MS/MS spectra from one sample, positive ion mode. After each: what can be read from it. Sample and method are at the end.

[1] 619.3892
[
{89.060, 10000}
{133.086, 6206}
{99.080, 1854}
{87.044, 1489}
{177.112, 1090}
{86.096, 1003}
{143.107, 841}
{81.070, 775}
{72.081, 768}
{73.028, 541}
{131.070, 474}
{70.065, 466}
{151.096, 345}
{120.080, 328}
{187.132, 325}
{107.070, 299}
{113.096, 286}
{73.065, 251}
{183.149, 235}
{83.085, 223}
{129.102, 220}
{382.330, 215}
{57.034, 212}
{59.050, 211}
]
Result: Small ions: 143.107 C8H15O2+, 133.086 C6H13O3+, 99.080 C6H11O+, 89.060 C4H9O2+, 87.044 C4H7O2+, 86.096 C5H12N+, 81.070 C6H9+, 73.028 C3H5O2+, 72.081 C4H10N+. Eluted at 212 s.

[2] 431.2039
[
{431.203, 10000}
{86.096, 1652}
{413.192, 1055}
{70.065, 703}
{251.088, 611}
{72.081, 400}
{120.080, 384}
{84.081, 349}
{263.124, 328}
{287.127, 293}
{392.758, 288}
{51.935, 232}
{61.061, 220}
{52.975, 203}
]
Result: Small ions: 120.080 C8H10N+, 86.096 C5H12N+, 84.081 C5H10N+, 72.081 C4H10N+, 70.065 C4H8N+. Eluted at 210 s.

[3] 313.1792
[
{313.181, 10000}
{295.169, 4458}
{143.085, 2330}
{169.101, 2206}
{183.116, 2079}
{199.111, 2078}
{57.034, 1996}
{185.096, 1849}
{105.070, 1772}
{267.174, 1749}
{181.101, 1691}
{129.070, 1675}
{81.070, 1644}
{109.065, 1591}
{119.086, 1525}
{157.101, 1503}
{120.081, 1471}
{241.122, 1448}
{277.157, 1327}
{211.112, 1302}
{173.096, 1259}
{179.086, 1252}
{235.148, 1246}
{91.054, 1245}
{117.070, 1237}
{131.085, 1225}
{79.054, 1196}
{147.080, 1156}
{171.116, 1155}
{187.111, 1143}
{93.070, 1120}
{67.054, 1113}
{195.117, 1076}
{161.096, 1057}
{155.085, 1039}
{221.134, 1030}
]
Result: Precursor loses H2O to 295.169, 2 H2O to 277.157, CH2O2 to 267.174. Small ions: 171.116 C13H15+, 169.101 C13H13+, 157.101 C12H13+, 155.085 C12H11+, 143.085 C11H11+, 131.085 C10H11+, 129.070 C10H9+, 120.081 C8H10N+, 119.086 C9H11+, 117.070 C9H9+, 109.065 C7H9O+, 105.070 C8H9+, 93.070 C7H9+, 91.054 C7H7+, 81.070 C6H9+, 79.054 C6H7+, 67.054 C5H7+, 57.034 C3H5O+. Eluted at 219 s.

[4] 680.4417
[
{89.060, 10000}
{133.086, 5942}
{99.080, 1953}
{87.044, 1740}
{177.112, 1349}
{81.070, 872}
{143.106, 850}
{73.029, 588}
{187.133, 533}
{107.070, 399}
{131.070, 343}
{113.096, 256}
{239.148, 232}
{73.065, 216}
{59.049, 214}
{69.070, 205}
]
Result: [M+NH4]+ of C30H62O15; a weak lead is OCCOCCOCCOCCOCCOCCOCCCCOCCOCCOCCOCCOCCOCCOCCO or something close to it. Likely class: Organooxygen compounds. Estimated probability 0.52. Eluted at 214 s.
Ranked candidates for C30H62O15 [M+NH4]+: CCOCCOCCOCCOCCOCCOCCOCCOCCOCCOCCOCCOCCOCCOCCO, p=0.30 | OCCOCCOCCOCCOCCOCCOCCCCOCCOCCOCCOCCOCCOCCOCCO, p=0.17 | other, p=0.53
Annotated peaks: 187.133 C10H19O3+ | 177.112 C8H17O4+ | 143.106 C8H15O2+ | 133.086 C6H13O3+ | 99.080 C6H11O+ | 89.060 C4H9O2+ | 87.044 C4H7O2+ | 81.070 C6H9+ | 73.029 C3H5O2+

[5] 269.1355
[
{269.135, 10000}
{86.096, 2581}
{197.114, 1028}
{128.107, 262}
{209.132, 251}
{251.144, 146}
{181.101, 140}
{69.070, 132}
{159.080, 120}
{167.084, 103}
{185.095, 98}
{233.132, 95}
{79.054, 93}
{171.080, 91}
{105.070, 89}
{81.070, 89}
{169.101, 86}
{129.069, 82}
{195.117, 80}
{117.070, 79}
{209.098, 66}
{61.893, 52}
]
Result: Small ions: 128.107 C7H14NO+, 86.096 C5H12N+, 69.070 C5H9+. Eluted at 220 s.

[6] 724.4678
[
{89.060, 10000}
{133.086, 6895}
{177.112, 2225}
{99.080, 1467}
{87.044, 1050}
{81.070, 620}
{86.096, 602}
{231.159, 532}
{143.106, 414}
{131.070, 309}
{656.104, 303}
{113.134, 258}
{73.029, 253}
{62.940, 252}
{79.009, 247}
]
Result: C32H70NO16+; most likely C32H66O16 as [M+NH4]+. No structure assigned. Estimated probability 0.78. Eluted at 220 s.
Annotated peaks: 231.159 C12H23O4+ | 177.112 C8H17O4+ | 143.106 C8H15O2+ | 133.086 C6H13O3+ | 99.080 C6H11O+ | 89.060 C4H9O2+ | 87.044 C4H7O2+ | 81.070 C6H9+

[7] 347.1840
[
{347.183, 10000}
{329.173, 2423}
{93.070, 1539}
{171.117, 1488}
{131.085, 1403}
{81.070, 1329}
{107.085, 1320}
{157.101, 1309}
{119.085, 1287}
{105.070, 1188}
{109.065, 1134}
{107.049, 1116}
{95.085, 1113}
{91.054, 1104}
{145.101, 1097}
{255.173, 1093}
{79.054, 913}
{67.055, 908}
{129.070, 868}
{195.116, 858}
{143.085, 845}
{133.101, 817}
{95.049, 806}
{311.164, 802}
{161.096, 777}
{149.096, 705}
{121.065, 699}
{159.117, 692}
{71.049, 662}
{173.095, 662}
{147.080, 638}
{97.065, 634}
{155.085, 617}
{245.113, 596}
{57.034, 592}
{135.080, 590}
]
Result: Tentative composition C20H27O5+. Estimated probability 0.53. Eluted at 218 s.
Annotated peaks: 347.183 C20H27O5+ precursor | 311.164 C20H23O3+ | 195.116 C15H15+ | 173.095 C12H13O+ | 171.117 C13H15+ | 161.096 C11H13O+ | 159.117 C12H15+ | 157.101 C12H13+ | 155.085 C12H11+ | 149.096 C10H13O+ | 147.080 C10H11O+ | 145.101 C11H13+ | 143.085 C11H11+ | 135.080 C9H11O+ | 133.101 C10H13+ | 131.085 C10H11+ | 129.070 C10H9+ | 121.065 C8H9O+ | 119.085 C9H11+ | 109.065 C7H9O+ | 107.085 C8H11+ | 107.049 C7H7O+ | 105.070 C8H9+ | 97.065 C6H9O+ | 95.085 C7H11+ | 95.049 C6H7O+ | 93.070 C7H9+ | 91.054 C7H7+ | 81.070 C6H9+ | 79.054 C6H7+ | 71.049 C4H7O+ | 67.055 C5H7+ | 57.034 C3H5O+

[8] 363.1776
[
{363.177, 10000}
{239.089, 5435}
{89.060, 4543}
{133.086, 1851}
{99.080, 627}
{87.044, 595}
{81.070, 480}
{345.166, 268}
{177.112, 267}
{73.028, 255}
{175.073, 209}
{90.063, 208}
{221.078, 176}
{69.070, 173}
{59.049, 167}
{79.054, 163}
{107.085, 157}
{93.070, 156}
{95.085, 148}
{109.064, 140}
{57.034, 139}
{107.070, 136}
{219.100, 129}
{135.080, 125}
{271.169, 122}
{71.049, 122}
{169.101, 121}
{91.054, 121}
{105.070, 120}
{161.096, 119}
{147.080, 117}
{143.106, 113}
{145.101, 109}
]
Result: Tentative composition C18H28NaO6+. Estimated probability 0.61. Eluted at 216 s.
Annotated peaks: 363.177 C18H28NaO6+ precursor | 345.166 C18H26NaO5+ | 239.089 C10H16NaO5+ | 177.112 C8H17O4+ | 133.086 C6H13O3+ | 99.080 C6H11O+ | 89.060 C4H9O2+ | 87.044 C4H7O2+ | 81.070 C6H9+ | 73.028 C3H5O2+

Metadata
Source given for the study: environmental samples
Instrument: Q Exactive
Method: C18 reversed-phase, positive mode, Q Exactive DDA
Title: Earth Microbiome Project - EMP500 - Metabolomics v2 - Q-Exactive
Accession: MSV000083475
